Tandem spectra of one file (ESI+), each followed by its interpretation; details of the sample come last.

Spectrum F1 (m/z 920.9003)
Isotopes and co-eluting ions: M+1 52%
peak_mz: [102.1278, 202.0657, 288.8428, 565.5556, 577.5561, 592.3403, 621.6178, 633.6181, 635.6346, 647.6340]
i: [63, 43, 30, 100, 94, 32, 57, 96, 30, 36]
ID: Ion formula probably C59H118NO5+. Estimated probability 0.84. It comes off at 14.0 min. Collision energy 23.
Annotated peaks: 647.6340 = C43H83O3+; 635.6346 = C42H83O3+; 633.6181 = C42H81O3+; 621.6178 = C41H81O3+; 577.5561 = C38H73O3+; 565.5556 = C37H73O3+

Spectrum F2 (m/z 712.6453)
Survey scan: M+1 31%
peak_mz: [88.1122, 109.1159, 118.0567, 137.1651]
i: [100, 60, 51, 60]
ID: Ion formula probably C43H86NO6+. It comes off at 16.8 min. Collision energy 23.

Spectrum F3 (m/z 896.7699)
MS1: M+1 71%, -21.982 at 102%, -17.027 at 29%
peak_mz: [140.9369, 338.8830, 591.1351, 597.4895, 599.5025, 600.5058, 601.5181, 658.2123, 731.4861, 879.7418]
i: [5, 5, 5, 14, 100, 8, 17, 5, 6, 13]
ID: Ion formula probably C57H102NO6+. It comes off at 17.8 min. Collision energy 23.
Annotated peaks: 879.7418 = C57H99O6+; 601.5181 = C39H69O4+; 599.5025 = C39H67O4+

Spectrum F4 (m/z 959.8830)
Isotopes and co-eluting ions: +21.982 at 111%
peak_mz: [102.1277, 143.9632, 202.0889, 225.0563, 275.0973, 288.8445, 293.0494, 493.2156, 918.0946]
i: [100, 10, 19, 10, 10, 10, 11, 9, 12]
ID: Ion formula probably C61H116NO6+. The selected precursor is its M+1 isotope peak. Estimated probability 0.72. It comes off at 16.6 min. Collision energy 23.

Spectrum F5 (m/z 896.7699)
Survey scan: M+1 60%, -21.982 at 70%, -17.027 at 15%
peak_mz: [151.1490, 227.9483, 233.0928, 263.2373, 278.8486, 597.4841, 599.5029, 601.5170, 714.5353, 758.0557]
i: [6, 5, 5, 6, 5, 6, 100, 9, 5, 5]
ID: Ion formula probably C55H103NNaO6+. Another ion of the same compound would help confirm this. Estimated probability 0.81. It comes off at 18.3 min. Collision energy 23.
Annotated peaks: 601.5170 = C37H70NaO4+; 599.5029 = C39H67O4+; 597.4841 = C37H66NaO4+; 263.2373 = C18H31O+; 151.1490 = C11H19+

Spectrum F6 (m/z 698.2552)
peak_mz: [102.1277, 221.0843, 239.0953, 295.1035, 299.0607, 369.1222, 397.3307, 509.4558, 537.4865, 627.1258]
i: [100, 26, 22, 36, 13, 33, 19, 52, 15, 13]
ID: Not annotated. The spectrum may be mixed. It comes off at 17.5 min. Collision energy 23.

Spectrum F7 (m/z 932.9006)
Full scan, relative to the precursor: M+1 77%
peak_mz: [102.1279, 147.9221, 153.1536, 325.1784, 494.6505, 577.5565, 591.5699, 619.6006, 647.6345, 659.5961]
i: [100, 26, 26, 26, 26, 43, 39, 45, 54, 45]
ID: Ion formula probably C60H118NO5+. It comes off at 13.9 min. Collision energy 23.

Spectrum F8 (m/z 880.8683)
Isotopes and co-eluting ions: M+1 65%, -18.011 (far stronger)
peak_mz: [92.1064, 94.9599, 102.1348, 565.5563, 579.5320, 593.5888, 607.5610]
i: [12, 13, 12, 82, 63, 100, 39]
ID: The ion is C56H114NO5+. It comes off at 13.8 min. Collision energy 23.

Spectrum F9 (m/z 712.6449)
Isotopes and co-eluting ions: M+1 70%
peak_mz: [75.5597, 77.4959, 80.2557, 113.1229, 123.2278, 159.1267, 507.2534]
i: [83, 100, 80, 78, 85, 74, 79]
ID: Ion formula probably C43H86NO6+. Much of the strong signal is not assigned to this ion. It comes off at 15.3 min. Collision energy 23.

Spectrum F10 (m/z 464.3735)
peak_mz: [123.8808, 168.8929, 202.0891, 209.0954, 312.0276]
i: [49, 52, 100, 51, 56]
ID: Ion formula probably C28H50NO4+. Much of the strong signal is not assigned to this ion. The spectrum may be mixed. It comes off at 15.0 min. Collision energy 23.

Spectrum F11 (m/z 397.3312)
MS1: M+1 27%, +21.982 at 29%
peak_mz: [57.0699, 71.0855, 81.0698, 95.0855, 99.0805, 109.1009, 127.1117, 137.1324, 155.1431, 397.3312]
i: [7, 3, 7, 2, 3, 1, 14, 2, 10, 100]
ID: The ion is C24H45O4+. Likely class: Fatty Acyls. Estimated probability 0.99. It comes off at 17.3 min. Collision energy 23.
Annotated peaks: 397.3312 = C24H45O4+ precursor; 155.1431 = C10H19O+; 137.1324 = C10H17+; 127.1117 = C8H15O+; 109.1009 = C8H13+; 99.0805 = C6H11O+; 95.0855 = C7H11+; 81.0698 = C6H9+; 71.0855 = C5H11+; 57.0699 = C4H9+
Possible structures for C24H46O5 [M+H-H2O]+ (probability): [2-(hydroxymethyl)-2-(octanoyloxymethyl)butyl] decanoate, CCCCCCCCCC(=O)OCC(CC)(CO)COC(=O)CCCCCCC: 0.18; other: 0.82

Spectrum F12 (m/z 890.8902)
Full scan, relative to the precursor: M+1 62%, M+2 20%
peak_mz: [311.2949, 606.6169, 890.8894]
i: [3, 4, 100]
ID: Ion formula probably C58H116NO4+. A better scan would help confirm this. Estimated probability 0.87. It comes off at 14.1 min. Collision energy 23.
Annotated peaks: 890.8894 = C58H116NO4+ precursor; 606.6169 = C40H80NO2+; 311.2949 = C20H39O2+
Possible structures for C58H115NO4 [M+H]+ (probability): CCCCCCCCCCCCCCCCCCN(CCOC(=O)CCCCCCCCCCCCCCCCC)CCOC(=O)CCCCCCCCCCCCCCCCC: 0.11; other: 0.89

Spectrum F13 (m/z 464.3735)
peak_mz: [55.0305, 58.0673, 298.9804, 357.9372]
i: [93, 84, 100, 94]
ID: Ion formula probably C28H50NO4+. Much of the strong signal is not assigned to this ion. The spectrum may be mixed. It comes off at 16.7 min. Collision energy 23.

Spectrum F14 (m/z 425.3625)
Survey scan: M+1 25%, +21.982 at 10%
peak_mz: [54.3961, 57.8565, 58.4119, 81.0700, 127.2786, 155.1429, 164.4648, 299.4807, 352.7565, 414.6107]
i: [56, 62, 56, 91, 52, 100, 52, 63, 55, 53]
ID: The ion is C26H49O4+. Possibly formed in the source. Much of the strong signal is not assigned to this ion. It comes off at 16.2 min. Collision energy 23.

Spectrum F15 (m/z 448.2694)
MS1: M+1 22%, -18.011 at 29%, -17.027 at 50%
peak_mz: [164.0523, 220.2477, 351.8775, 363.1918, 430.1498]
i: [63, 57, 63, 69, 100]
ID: Ion formula probably C25H38NO6+. Much of the strong signal is not assigned to this ion. It comes off at 16.3 min. Collision energy 23.

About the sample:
Organism: Homo sapiens
Acquired on: Thermo Orbitrap Exploris 240
Treatment: HCMV infection (TB40/E-GFP)
Time: 72 hours post infection
Strain: HFF-hTERT fibroblasts
Material: cultured fibroblast cells
Run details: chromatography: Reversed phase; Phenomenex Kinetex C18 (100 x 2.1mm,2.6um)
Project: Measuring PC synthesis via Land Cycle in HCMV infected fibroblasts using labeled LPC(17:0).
